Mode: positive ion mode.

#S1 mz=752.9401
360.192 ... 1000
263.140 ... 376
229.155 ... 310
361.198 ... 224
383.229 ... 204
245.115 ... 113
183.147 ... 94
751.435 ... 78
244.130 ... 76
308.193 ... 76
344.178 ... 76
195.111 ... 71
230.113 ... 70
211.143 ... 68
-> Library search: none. No formula scored well. Retention 330 s.

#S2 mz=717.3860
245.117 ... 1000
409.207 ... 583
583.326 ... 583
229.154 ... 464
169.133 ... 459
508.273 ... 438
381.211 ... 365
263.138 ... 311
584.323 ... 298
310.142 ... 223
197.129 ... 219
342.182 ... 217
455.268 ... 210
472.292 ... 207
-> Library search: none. No formula scored well. Retention 335 s.

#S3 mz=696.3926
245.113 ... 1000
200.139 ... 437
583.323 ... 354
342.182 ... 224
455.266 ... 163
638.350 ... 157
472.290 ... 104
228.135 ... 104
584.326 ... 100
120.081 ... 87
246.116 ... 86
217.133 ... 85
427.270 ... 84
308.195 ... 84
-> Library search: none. No formula scored well. Low-mass fragments fit 120.081 C8H10N+. Retention 337 s.

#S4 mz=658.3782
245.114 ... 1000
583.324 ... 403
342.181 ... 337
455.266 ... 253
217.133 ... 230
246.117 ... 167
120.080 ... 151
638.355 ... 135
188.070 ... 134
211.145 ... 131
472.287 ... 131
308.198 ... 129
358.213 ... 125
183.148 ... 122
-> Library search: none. No formula scored well. Low-mass fragments fit 120.080 C8H10N+. Commonly read as 120.080 (phenylalanine immonium), though other structures fit. Retention 338 s.

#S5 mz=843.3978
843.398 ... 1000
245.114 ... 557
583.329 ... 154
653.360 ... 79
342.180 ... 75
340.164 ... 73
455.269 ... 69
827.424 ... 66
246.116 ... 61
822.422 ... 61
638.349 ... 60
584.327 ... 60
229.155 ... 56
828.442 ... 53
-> Tentative composition C41H56N8NaO10+. This ion alone may not settle the call. Retention 343 s.

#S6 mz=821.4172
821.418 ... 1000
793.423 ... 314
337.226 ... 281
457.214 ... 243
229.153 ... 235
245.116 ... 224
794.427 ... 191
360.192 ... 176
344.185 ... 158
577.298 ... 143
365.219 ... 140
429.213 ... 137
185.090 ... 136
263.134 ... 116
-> Likely formula C41H56N8O10 ([M+H]+, ion C41H57N8O10+). This scan alone may not settle the call. Retention 344 s.
Annotated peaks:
  821.418 = C41H57N8O10+ (precursor)
  793.423 = C40H57N8O9+ loss of CO
  337.226 = C22H29N2O+
  245.116 = C15H17O3+
  229.153 = C11H21N2O3+

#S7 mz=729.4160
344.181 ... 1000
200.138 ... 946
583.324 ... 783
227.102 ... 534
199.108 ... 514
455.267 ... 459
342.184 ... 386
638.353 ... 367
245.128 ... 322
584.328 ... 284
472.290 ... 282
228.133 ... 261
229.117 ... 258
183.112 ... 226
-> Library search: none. No formula scored well. Losses from the precursor: C3H9NO2 to 638.353. Retention 345 s.

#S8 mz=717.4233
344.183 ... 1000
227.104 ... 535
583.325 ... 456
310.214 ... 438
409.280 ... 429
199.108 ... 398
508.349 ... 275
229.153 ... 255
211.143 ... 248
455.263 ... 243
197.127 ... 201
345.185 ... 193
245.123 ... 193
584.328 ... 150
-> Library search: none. No formula scored well. Retention 346 s.

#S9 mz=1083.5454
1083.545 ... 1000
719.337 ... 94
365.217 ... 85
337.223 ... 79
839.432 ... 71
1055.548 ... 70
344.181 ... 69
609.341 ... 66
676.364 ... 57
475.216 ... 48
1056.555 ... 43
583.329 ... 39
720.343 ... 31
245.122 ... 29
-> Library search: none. No formula scored well. Losses from the precursor: CO to 1055.548. Retention 353 s.

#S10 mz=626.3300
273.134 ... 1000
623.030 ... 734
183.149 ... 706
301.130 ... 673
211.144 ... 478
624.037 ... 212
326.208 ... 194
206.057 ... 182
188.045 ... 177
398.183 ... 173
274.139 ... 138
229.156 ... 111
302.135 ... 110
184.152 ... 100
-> Likely formula C31H43N7O7 ([M+H]+, ion C31H44N7O7+). Retention 360 s.
Annotated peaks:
  398.183 = C20H24N5O4+
  211.144 = C11H19N2O2+
  188.045 = C9H6N3O2+
  183.149 = C10H19N2O+

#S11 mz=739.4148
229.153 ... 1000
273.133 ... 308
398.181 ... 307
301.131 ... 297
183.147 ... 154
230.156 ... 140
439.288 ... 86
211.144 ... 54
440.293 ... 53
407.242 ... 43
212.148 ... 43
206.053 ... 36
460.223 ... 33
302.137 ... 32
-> Likely formula C37H54N8O8 ([M+H]+, ion C37H55N8O8+). Retention 365 s.
Annotated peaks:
  229.153 = C11H21N2O3+
  211.144 = C11H19N2O2+

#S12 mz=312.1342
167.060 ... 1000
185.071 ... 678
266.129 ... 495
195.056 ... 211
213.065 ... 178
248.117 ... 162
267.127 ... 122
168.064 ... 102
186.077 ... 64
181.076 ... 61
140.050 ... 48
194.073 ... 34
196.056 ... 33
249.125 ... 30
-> Tentatively CC(C)C(NC(=O)c1cc2c(cn1)[nH]c1ccccc12)C(=O)O (C17H17N3O3, [M+H]+). Retention 369 s.
Chance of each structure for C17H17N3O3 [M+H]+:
  0.58 CC(C)C(NC(=O)c1cc2c(cn1)[nH]c1ccccc12)C(=O)O
  0.05 CC(C)C(NC(=O)c1nccc2c1[nH]c1ccccc12)C(=O)O (in silico)
  0.37 something else
Annotated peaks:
  266.129 = C16H16N3O+ loss of CH2O2
  248.117 = C16H14N3+ loss of CH2O2 + H2O
  213.065 = C12H9N2O2+ loss of C5H9NO
  195.056 = C12H7N2O+
  185.071 = C11H9N2O+
  181.076 = C12H9N2+
  167.060 = C11H7N2+
  140.050 = C10H6N+

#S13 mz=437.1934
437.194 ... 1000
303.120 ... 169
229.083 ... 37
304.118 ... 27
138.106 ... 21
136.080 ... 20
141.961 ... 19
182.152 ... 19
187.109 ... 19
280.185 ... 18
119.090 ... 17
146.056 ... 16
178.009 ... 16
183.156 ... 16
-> Likely formula C24H30O6 ([M+Na]+, ion C24H30NaO6+). This scan alone may not settle the call. Retention 372 s.
Chance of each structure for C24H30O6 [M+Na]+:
  0.21 Dimethyldibenzylidene sorbitol, Cc1ccc(C2OC3COC(c4ccc(C)c(C)c4)OC3C(C(O)CO)O2)cc1C
  0.05 CCc1ccc(C2OC3COC(c4ccc(CC)cc4)OC3C(C(O)CO)O2)cc1
  0.04 Cc1ccc(C2OC3COC(c4ccc(C)cc4C)OC3C(C(O)CO)O2)c(C)c1
  0.04 Cc1ccc(C2OCC(C3OC(c4ccc(C)c(C)c4)OC3C(O)CO)O2)cc1C
  0.66 something else
Annotated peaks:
  437.194 = C24H30NaO6+ (precursor)
  229.083 = C12H14NaO3+

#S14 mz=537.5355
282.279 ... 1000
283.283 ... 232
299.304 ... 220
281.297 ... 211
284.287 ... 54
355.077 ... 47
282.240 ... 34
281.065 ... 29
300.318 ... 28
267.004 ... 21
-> [M+H]+ of C34H68N2O2; a weak lead is N-[2-(hexadecanoylamino)ethyl]hexadecanamide, CCCCCCCCCCCCCCCC(=O)NCCNC(=O)CCCCCCCCCCCCCCC or something close to it. Class: Fatty Acyls. This scan alone may not settle the call. Retention 384 s.
Chance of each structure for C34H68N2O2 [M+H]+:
  0.59 N-[2-(hexadecanoylamino)ethyl]hexadecanamide, CCCCCCCCCCCCCCCC(=O)NCCNC(=O)CCCCCCCCCCCCCCC
  0.41 something else
Annotated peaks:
  299.304 = C18H39N2O+
  282.279 = C18H36NO+

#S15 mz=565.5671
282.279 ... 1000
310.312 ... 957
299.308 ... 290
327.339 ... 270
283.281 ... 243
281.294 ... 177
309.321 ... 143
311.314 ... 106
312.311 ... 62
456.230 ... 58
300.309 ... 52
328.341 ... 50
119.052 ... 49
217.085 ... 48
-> Composition C36H73N2O2+; not identified further. This scan alone may not settle the call. Retention 385 s.

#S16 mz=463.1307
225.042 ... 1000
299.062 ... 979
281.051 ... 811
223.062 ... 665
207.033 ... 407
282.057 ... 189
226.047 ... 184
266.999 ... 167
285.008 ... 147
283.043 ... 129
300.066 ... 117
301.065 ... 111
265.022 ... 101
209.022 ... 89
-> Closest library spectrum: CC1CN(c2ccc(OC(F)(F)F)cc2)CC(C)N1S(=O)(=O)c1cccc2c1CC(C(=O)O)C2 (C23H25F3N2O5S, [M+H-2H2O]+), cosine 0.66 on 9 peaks; too weak to name it. No formula scored well. Retention 388 s.

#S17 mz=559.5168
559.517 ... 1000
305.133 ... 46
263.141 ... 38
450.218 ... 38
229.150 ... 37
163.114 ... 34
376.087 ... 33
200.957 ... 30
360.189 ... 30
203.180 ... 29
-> Composition C34H68N2NaO2+; not identified further. This ion alone may not settle the call. Retention 392 s.

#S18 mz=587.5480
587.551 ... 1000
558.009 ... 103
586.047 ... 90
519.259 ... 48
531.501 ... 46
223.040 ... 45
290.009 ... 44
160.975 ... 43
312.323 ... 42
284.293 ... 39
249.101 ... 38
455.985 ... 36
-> Composition C36H72N2NaO2+; not identified further. This ion alone may not settle the call. Retention 403 s.

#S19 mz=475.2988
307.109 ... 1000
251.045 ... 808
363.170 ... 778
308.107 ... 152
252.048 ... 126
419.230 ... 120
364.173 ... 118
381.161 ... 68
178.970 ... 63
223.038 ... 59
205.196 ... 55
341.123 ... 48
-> Likely formula C28H43O4P ([M+H]+, ion C28H44O4P+). Retention 404 s.
Chance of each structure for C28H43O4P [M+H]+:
  0.30 bis(2,4-ditert-butylphenyl) hydrogen phosphate, CC(C)(C)c1ccc(OP(=O)(O)Oc2ccc(C(C)(C)C)cc2C(C)(C)C)c(C(C)(C)C)c1
  0.07 bis(2,6-ditert-butylphenyl) hydrogen phosphate, CC(C)(C)c1cccc(C(C)(C)C)c1OP(=O)(O)Oc1c(C(C)(C)C)cccc1C(C)(C)C
  0.04 CC(C)(C)CC(C)(C)c1ccc(OP(=O)(O)Oc2ccc(C(C)(C)CC(C)(C)C)cc2)cc1
  0.03 bis(3,5-ditert-butylphenyl) hydrogen phosphate, CC(C)(C)c1cc(OP(=O)(O)Oc2cc(C(C)(C)C)cc(C(C)(C)C)c2)cc(C(C)(C)C)c1
  0.56 something else
Annotated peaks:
  419.230 = C24H36O4P+ loss of C4H8
  363.170 = C20H28O4P+
  307.109 = C16H20O4P+
  251.045 = C12H12O4P+
  205.196 = C15H25+

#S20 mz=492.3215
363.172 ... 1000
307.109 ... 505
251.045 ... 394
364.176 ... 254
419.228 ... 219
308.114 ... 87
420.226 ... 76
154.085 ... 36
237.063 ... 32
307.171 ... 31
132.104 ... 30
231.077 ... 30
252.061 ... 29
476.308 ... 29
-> Tentatively bis(2,4-ditert-butylphenyl) hydrogen phosphate, CC(C)(C)c1ccc(OP(=O)(O)Oc2ccc(C(C)(C)C)cc2C(C)(C)C)c(C(C)(C)C)c1 (C28H43O4P, [M+NH4]+). Class: Organic phosphoric acids and derivatives. Retention 405 s.
Chance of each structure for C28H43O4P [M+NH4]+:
  0.62 bis(2,4-ditert-butylphenyl) hydrogen phosphate, CC(C)(C)c1ccc(OP(=O)(O)Oc2ccc(C(C)(C)C)cc2C(C)(C)C)c(C(C)(C)C)c1
  0.04 bis(2,6-ditert-butylphenyl) hydrogen phosphate, CC(C)(C)c1cccc(C(C)(C)C)c1OP(=O)(O)Oc1c(C(C)(C)C)cccc1C(C)(C)C
  0.03 bis(3,5-ditert-butylphenyl) hydrogen phosphate, CC(C)(C)c1cc(OP(=O)(O)Oc2cc(C(C)(C)C)cc(C(C)(C)C)c2)cc(C(C)(C)C)c1
  0.31 something else
Annotated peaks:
  420.226 = C23H35NO4P+ loss of C5H12
  363.172 = C20H28O4P+
  307.109 = C16H20O4P+
  251.045 = C12H12O4P+

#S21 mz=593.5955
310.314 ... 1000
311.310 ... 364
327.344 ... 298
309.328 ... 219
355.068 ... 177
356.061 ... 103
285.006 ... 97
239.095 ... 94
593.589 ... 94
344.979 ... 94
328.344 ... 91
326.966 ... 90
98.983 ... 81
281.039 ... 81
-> Tentative composition C38H77N2O2+. Much of the strong signal is not assigned to this ion. Retention 408 s.

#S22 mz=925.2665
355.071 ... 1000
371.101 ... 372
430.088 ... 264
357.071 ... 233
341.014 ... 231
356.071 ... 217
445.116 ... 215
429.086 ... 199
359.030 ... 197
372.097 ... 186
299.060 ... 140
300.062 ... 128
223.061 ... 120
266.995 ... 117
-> Likely siloxane background ion. This scan alone may not settle the call. Retention 409 s.

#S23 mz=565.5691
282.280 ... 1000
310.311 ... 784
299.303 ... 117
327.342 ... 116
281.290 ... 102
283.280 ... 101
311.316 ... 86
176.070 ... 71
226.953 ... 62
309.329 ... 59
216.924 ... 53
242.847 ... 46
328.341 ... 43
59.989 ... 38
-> Composition C36H73N2O2+; not identified further. This scan alone may not settle the call. Retention 419 s.

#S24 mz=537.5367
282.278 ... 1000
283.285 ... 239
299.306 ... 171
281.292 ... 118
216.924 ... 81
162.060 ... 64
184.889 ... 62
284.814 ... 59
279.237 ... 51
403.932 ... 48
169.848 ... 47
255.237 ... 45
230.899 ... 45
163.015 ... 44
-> [M+H]+ of C34H68N2O2; a weak lead is N-[2-(hexadecanoylamino)ethyl]hexadecanamide, CCCCCCCCCCCCCCCC(=O)NCCNC(=O)CCCCCCCCCCCCCCC or something close to it. Retention 419 s.
Chance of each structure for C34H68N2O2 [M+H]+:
  0.68 N-[2-(hexadecanoylamino)ethyl]hexadecanamide, CCCCCCCCCCCCCCCC(=O)NCCNC(=O)CCCCCCCCCCCCCCC
  0.32 something else
Annotated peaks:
  299.306 = C18H39N2O+
  282.278 = C18H36NO+
  281.292 = C18H37N2+

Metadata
Organism: Staphylococcus aureus
Mass spectrometer: impact
Sample metadata: method: positive polarity, MS2; medium: CA-MHB; strain: TCH1516; time: 0.5 h
Dataset: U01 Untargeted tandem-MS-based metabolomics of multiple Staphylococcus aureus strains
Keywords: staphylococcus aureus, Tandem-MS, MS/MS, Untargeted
